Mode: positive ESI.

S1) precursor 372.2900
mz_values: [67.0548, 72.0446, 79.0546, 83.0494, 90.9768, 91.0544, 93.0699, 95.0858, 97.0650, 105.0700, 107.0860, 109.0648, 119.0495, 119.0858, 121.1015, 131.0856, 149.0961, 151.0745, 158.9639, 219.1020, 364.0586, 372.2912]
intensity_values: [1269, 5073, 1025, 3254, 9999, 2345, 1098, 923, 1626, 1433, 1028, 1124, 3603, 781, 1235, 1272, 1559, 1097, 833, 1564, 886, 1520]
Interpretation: Likely formula C24H37NO2 ([M+H]+, ion C24H38NO2+). A better scan would help confirm this. RT = 382 s.
Peaks:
- 67.0548: C5H7+
- 72.0446: C3H6NO+
- 79.0546: C6H7+
- 83.0494: C5H7O+
- 91.0544: C7H7+
- 93.0699: C7H9+
- 95.0858: C7H11+
- 97.0650: C6H9O+
- 105.0700: C8H9+
- 107.0860: C8H11+
- 109.0648: C7H9O+
- 119.0495: C8H7O+
- 119.0858: C9H11+
- 121.1015: C9H13+
- 131.0856: C10H11+
- 149.0961: C10H13O+
- 151.0745: C9H11O2+
- 372.2912: C24H38NO2+ (precursor)
